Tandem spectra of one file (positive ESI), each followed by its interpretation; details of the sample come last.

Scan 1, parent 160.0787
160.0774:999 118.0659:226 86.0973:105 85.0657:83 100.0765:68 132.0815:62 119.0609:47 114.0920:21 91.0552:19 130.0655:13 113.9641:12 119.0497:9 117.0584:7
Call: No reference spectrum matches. No formula scored well. By mass alone: 114.0920 C6H12NO+, 100.0765 C5H10NO+, 86.0973 C5H12N+, 85.0657 C5H9O+. Retention time: 299 s.

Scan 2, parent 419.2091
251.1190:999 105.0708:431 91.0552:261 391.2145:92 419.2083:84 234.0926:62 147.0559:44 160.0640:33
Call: Tentative composition C24H27N4O3+. Estimated probability 0.65. Retention time: 296 s.

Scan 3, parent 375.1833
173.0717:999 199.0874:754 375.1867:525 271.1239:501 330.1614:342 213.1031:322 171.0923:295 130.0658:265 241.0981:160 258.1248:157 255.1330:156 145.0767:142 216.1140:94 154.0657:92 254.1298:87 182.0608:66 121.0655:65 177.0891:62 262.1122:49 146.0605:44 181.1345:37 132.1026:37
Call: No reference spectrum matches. Tentative formulas, best first: C22H23N4O2+ (93% of fragment height). If right, neutral C22H22N4O2, [M+H]+. Precursor loses CH3NO to 330.1614. By mass alone: 171.0923 C11H11N2+, 145.0767 C9H9N2+, 130.0658 C9H8N+, 121.0655 C8H9O+. Retention time: 291 s.

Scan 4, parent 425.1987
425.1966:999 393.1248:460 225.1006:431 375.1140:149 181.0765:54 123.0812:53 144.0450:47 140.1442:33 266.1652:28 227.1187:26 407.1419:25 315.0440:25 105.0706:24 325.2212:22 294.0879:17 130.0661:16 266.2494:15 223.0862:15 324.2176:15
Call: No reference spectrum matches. No formula scored well. By mass alone: 140.1442 C9H18N+, 123.0812 C8H11O+, 105.0706 C8H9+. Retention time: 314 s.

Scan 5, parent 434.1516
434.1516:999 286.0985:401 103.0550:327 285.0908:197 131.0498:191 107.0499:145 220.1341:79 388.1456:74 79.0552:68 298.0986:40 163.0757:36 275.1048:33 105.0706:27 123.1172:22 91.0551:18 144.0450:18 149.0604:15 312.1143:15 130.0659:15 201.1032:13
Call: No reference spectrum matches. Tentative formulas, best first: C27H20N3O3+ (96% of fragment height). If right, neutral C27H19N3O3, [M+H]+. Precursor loses CH2O2 to 388.1456. By mass alone: 123.1172 C9H15+, 107.0499 C7H7O+, 105.0706 C8H9+, 103.0550 C8H7+, 79.0552 C6H7+. Retention time: 305 s.

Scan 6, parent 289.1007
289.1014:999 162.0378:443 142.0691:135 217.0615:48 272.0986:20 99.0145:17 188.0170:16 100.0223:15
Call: Tentative composition C18H18KO+. This ion alone may not settle the call. Retention time: 297 s.

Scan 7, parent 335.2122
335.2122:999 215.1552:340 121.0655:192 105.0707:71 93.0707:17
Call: C22H27N2O+; most likely C22H26N2O as [M+H]+. No structure assigned. Estimated probability 0.76. Retention time: 313 s.

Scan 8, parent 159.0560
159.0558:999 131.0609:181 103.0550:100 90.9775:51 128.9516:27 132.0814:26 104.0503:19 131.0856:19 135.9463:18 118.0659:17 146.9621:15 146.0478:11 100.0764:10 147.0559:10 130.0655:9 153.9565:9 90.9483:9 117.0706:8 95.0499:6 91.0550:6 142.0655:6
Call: C9H7N2O+; most likely C9H6N2O as [M+H]+. No structure assigned. Estimated probability 0.81. Retention time: 309 s.

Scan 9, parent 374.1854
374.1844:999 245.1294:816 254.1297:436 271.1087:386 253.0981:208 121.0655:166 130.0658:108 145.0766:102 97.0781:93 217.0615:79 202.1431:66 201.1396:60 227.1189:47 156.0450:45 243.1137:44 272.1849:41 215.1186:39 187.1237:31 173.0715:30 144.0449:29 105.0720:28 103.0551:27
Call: Tentative composition C21H25N3NaO2+. Estimated probability 0.58. Retention time: 293 s.

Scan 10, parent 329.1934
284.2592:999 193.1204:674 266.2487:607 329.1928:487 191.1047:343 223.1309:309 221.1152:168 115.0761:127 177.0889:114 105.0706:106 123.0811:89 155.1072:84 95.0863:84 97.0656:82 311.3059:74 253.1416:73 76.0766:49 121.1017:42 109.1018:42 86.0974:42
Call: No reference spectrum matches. No formula scored well. By mass alone: 123.0811 C8H11O+, 115.0761 C6H11O2+, 105.0706 C8H9+, 97.0656 C6H9O+, 95.0863 C7H11+. Retention time: 311 s.

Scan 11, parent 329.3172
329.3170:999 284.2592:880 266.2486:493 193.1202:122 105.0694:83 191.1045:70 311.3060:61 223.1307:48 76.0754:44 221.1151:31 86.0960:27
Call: C19H41N2O2+; most likely C19H40N2O2 as [M+H]+. No structure assigned. Likely class: Fatty Acyls. Estimated probability 0.82. Retention time: 309 s.

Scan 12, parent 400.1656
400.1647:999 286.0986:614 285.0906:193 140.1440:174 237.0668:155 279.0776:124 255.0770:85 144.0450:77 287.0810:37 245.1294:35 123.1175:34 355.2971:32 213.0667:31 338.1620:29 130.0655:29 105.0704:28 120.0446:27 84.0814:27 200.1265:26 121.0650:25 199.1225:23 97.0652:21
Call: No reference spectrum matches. No formula scored well. By mass alone: 140.1440 C9H18N+, 123.1175 C9H15+. Retention time: 301 s.

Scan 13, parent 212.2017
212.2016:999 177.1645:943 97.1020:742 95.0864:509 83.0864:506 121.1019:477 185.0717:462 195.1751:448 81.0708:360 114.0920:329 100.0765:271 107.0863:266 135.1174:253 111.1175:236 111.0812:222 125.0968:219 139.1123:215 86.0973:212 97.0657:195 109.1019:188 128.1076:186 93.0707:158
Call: Tentatively the lipid FA 13:1 amide (C13H25NO, [M+H]+). Estimated probability 0.59. Retention time: 300 s.

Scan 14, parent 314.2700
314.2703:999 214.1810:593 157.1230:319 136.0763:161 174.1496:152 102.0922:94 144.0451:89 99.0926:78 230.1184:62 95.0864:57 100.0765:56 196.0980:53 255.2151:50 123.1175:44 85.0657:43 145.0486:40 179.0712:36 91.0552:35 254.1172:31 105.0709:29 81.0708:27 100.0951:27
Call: C18H36NO3+; most likely C18H35NO3 as [M+H]+. No structure assigned. Estimated probability 0.75. Retention time: 290 s.

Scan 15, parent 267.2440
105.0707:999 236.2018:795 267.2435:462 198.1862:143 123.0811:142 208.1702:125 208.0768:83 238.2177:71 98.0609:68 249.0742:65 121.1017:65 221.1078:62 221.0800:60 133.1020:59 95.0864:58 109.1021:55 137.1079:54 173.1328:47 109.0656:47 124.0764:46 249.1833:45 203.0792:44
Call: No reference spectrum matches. Tentative formulas, best first: C16H31N2O+ (78% of fragment height). Precursor loses CH5N to 236.2018, C3H9N to 208.1702. By mass alone: 137.1079 C8H13N2+, 123.0811 C8H11O+, 121.1017 C9H13+, 109.1021 C8H13+, 98.0609 C5H8NO+, 95.0864 C7H11+. Retention time: 314 s.

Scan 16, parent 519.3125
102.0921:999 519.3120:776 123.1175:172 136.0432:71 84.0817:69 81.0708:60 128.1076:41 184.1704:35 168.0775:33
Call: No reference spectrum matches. Tentative formulas, best first: C25H47N2O7S+ (94% of fragment height). By mass alone: 123.1175 C9H15+, 102.0921 C5H12NO+, 84.0817 C5H10N+, 81.0708 C6H9+. Retention time: 294 s.

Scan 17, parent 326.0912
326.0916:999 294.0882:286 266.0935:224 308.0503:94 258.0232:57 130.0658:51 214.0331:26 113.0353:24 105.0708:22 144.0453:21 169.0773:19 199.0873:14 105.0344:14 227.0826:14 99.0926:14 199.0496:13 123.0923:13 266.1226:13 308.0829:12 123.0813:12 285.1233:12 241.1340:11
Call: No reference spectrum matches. No formula scored well. By mass alone: 130.0658 C9H8N+, 113.0353 C4H5N2O2+, 105.0708 C8H9+. Retention time: 309 s.

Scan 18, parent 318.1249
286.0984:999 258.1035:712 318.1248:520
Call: Tentative composition C19H16N3O2+. Estimated probability 0.86. Retention time: 293 s.

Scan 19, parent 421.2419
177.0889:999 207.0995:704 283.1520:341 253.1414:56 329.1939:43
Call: Likely COCOCN(COC)c1nc(N(COC)COC)nc(N(COC)COC)n1 (C16H32N6O7, [M+H]+). Likely class: Organonitrogen compounds. Estimated probability 0.76. Retention time: 310 s.
Chance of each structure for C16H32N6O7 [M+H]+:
- COCOCN(COC)c1nc(N(COC)COC)nc(N(COC)COC)n1, p=0.76
- not listed, p=0.24

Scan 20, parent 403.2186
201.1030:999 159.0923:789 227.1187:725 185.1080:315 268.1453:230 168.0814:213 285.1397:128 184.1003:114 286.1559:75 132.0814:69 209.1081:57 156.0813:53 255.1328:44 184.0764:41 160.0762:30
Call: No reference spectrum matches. No formula scored well. By mass alone: 159.0923 C10H11N2+, 156.0813 C11H10N+, 132.0814 C9H10N+. Retention time: 304 s.

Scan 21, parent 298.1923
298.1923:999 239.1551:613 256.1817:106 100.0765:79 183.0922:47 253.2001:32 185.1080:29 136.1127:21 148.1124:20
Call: C18H24N3O+; most likely C18H23N3O as [M+H]+. No structure assigned. Estimated probability 0.83. Retention time: 290 s.

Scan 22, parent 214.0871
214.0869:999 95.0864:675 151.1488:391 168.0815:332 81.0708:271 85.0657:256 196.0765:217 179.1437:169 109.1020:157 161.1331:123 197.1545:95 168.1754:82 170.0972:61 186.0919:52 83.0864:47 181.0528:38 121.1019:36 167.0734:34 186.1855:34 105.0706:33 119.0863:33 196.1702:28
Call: C13H12NO2+; most likely C13H11NO2 as [M+H]+. No structure assigned. Retention time: 301 s.

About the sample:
Listed for the study as a whole: Epicoccum, Bacillus
Instrument: Q Exactive
Preparation in this study: Crude extracts of 1 L cultures grown for 1 week; analysed on a Q Exactive mass spectrometer.
Sample metadata: time: 1 week; material: crude extract of culture
Data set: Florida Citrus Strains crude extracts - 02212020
